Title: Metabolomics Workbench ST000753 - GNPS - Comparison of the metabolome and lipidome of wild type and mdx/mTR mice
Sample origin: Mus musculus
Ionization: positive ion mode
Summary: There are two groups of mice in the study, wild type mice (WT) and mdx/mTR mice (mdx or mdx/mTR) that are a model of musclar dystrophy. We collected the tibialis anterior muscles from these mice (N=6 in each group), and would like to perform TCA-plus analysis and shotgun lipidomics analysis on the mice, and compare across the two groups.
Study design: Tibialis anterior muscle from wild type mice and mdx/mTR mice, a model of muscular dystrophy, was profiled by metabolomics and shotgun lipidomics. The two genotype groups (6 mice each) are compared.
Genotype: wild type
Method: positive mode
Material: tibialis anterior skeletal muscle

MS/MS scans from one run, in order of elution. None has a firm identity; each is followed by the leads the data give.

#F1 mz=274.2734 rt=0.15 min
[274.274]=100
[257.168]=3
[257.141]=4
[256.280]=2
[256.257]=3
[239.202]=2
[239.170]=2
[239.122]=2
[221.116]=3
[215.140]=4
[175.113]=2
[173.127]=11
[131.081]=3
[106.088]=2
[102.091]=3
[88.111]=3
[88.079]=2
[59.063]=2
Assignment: Best ion formula, uncertain: C16H36NO2+.

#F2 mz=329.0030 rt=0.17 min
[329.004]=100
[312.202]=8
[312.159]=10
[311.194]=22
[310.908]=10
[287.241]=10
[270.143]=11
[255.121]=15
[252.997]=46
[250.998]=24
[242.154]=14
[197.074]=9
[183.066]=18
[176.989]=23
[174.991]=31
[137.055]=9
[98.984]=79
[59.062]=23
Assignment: Best ion formula, uncertain: C10H14KN2O4S2+.

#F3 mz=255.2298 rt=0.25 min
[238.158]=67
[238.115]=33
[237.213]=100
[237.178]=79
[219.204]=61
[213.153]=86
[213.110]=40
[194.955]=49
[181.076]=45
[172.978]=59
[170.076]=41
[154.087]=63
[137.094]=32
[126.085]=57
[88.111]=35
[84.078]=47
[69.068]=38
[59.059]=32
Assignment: Not annotated.

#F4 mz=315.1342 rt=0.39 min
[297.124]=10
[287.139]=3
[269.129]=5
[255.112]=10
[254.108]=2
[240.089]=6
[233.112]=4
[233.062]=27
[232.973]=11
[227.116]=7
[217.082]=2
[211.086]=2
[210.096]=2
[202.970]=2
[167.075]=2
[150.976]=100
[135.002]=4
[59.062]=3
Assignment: Best ion formula, uncertain: C17H19N2O4+. The call may need more than this one scan.

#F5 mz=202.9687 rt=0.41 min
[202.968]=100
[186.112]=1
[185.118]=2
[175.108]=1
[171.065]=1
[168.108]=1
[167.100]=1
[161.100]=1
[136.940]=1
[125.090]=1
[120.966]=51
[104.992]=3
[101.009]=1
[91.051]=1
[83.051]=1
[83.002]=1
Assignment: Likely salt cluster ion: C4H6O4Na2K+.

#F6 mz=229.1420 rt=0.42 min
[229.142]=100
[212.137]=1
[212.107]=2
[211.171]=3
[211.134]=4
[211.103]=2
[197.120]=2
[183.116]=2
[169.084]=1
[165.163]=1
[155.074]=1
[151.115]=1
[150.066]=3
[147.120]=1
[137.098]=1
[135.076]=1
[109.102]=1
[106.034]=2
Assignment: Not annotated.

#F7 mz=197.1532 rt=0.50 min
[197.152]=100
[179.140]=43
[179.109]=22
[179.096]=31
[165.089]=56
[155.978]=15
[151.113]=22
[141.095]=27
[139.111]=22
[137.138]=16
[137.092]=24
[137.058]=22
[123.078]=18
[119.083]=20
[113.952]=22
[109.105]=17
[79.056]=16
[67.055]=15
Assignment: By mass alone: 151.113 C10H15O+.

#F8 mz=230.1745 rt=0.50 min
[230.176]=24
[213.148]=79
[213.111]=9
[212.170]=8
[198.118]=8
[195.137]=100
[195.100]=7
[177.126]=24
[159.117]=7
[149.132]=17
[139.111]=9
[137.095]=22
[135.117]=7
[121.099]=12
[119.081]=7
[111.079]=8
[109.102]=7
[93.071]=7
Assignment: Mass differences fit NH3 to 213.148, H2O + NH3 to 195.137. By mass alone: 109.102 C8H13+.

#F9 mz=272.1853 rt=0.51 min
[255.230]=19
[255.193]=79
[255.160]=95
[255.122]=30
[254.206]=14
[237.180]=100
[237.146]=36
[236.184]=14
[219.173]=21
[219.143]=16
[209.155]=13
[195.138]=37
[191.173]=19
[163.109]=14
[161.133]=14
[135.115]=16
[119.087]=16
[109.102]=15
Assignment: No annotation.

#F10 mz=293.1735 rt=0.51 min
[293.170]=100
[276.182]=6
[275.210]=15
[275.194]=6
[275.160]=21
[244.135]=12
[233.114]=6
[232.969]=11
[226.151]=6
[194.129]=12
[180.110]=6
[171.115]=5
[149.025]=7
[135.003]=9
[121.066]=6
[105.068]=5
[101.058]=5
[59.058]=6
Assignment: Unknown.

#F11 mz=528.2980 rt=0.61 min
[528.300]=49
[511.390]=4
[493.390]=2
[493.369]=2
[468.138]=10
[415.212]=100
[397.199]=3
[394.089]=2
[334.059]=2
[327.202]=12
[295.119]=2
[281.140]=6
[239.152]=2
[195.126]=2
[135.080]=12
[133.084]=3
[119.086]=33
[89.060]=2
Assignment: By mass alone: 119.086 C9H11+. Candidate ion formulas, none certain: C30H42NO7+ (69% of fragment height).

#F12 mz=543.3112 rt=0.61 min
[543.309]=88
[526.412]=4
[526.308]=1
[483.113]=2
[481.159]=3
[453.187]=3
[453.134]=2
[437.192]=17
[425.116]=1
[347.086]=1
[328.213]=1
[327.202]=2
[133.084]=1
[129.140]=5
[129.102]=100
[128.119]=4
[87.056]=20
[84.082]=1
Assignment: By mass alone: 129.102 C6H13N2O+, 87.056 C3H7N2O+. Candidate ion formulas, none certain: C27H47N2O7S+ (48% of fragment height).

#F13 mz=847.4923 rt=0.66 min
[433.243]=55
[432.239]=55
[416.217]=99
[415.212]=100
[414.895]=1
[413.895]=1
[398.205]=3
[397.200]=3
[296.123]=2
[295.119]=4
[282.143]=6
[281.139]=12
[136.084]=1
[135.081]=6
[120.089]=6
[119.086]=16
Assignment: By mass alone: 135.081 C9H11O+, 119.086 C9H11+.

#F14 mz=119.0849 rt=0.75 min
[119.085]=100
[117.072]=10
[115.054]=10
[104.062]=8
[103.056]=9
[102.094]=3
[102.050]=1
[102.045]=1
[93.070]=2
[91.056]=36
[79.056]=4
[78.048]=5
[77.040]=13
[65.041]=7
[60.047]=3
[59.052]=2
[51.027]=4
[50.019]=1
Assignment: By mass alone: 93.070 C7H9+.

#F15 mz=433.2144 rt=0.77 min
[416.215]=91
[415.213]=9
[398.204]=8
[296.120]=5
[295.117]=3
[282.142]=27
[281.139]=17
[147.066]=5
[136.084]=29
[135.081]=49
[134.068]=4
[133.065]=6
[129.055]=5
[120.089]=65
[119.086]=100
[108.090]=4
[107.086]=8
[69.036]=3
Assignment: By mass alone: 135.081 C9H11O+, 129.055 C6H9O3+, 119.086 C9H11+.
